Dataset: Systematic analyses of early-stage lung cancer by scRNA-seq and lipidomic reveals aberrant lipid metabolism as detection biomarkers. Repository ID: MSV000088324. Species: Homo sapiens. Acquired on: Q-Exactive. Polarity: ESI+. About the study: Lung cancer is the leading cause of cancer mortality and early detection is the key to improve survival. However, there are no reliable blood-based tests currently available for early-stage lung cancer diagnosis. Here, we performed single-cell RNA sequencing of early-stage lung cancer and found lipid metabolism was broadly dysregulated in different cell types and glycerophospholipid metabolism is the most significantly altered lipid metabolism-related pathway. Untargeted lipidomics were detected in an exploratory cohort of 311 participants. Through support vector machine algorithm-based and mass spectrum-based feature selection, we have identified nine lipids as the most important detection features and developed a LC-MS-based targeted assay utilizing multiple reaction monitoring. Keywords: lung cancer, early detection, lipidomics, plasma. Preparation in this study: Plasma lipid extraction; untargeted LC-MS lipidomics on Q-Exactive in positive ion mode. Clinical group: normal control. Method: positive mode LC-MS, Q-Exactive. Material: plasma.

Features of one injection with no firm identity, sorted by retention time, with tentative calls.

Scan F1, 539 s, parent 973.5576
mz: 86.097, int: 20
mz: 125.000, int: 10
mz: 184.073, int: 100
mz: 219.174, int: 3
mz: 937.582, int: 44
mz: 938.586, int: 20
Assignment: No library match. No confident formula. Neutral losses: HCl to 937.582. Low-mass fragments fit 86.097 C5H12N+.

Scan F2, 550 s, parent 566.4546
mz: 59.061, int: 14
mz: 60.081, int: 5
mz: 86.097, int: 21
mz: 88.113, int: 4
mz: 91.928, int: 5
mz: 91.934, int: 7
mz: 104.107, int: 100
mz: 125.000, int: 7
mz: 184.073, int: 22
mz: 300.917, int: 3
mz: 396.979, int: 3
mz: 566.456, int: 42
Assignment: Peaks explained: 125.000 C2H6O4P+, 104.107 C5H14NO+, 86.097 C5H12N+, 60.081 C3H10N+. Probably PC O-22:0, C30H64NO6P, as [M+H]+. Estimated probability 0.80.

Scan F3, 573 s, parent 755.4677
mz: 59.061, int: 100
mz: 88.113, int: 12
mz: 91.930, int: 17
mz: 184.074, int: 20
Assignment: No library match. No confident formula. Low-mass fragments fit 88.113 C5H14N+, 59.061 C2H7N2+.

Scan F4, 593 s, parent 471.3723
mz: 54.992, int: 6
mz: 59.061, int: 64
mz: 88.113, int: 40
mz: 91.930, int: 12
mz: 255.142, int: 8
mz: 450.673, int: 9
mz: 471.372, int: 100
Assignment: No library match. No confident formula. Low-mass fragments fit 88.113 C5H14N+, 59.061 C2H7N2+.

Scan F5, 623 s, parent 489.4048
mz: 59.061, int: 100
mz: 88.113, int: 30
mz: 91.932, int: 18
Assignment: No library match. Tentative formulas, best first: C30H53N2O3+ (66% of fragment height). Top candidate: [M+H]+ of C30H52N2O3. Low-mass fragments fit 88.113 C5H14N+, 59.061 C2H7N2+.

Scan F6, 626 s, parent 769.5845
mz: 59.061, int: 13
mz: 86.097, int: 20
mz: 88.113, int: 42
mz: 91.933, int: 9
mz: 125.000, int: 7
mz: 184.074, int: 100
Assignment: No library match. No confident formula. Low-mass fragments fit 88.113 C5H14N+, 86.097 C5H12N+, 59.061 C2H7N2+.

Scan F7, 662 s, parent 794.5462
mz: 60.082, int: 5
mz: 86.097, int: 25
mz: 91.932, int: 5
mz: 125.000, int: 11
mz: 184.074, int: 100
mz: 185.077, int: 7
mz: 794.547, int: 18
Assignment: Tentative composition C45H79NO8P+.

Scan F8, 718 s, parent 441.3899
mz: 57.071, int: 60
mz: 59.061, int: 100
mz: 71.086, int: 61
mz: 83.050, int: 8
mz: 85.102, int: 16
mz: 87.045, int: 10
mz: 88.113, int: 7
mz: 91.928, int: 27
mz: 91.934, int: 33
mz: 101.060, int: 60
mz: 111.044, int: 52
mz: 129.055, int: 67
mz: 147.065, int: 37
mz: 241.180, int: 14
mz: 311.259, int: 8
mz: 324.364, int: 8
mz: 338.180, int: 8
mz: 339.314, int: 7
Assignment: Fragments: 147.065 C6H11O4+, 129.055 C6H9O3+, 111.044 C6H7O2+, 101.060 C5H9O2+, 71.086 C5H11+, 57.071 C4H9+. Ion C27H53O4+, likely [M+H]+ of C27H52O4; structure open. Estimated probability 0.88.
Chance of each structure for C27H52O4 [M+H]+: 0.14 CCCCCCCCCCCCCOC(=O)CCCCC(=O)OCCCCCCCC (in silico) | 0.86 something else

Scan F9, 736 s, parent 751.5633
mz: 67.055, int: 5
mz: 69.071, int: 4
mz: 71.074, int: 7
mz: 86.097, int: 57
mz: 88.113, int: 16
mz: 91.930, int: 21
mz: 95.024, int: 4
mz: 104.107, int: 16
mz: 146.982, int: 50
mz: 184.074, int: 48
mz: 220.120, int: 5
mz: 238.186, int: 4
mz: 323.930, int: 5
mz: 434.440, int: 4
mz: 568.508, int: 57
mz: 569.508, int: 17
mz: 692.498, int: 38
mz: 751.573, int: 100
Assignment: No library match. No confident formula. Low-mass fragments fit 104.107 C5H14NO+, 95.024 C4H3N2O+, 88.113 C5H14N+, 86.097 C5H12N+, 67.055 C5H7+. Often a marker: 104.107 (choline); isomers are possible.

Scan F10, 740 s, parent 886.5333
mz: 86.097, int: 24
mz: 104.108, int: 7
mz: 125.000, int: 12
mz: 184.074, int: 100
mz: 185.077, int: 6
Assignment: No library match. No confident formula. Low-mass fragments fit 104.108 C5H14NO+, 86.097 C5H12N+.

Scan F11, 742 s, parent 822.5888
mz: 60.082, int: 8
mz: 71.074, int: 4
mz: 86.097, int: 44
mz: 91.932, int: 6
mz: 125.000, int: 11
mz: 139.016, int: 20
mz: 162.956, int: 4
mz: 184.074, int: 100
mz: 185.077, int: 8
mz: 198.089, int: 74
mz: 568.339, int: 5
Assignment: Tentative composition C47H83NO8P+.

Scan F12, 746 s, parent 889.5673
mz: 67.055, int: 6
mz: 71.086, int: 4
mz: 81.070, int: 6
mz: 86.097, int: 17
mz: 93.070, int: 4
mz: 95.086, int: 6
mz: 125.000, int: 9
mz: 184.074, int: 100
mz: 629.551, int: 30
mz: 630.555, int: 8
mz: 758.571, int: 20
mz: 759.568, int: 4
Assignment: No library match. No confident formula. Low-mass fragments fit 95.086 C7H11+, 86.097 C5H12N+, 81.070 C6H9+, 67.055 C5H7+.

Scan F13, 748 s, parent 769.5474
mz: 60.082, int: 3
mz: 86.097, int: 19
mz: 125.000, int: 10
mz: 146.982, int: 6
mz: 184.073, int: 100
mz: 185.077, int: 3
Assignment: Assigned ions: 125.000 C2H6O4P+, 86.097 C5H12N+. Ion C42H78N2O8P+, likely [M+NH4]+ of C42H74NO8P; structure open. Class: Glycerophospholipids. Estimated probability 0.70.

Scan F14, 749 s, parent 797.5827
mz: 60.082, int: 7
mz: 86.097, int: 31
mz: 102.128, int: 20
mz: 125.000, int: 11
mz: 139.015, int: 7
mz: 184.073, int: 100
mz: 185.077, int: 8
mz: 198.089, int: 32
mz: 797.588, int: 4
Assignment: Tentative composition C45H83NO8P+.

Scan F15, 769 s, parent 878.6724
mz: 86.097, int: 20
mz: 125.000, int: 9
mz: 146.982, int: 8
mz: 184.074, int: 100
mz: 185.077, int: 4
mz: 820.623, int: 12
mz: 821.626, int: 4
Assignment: Tentative composition C48H95NO10P+. What was isolated is the M+2 isotope of that ion. Estimated probability 0.50.
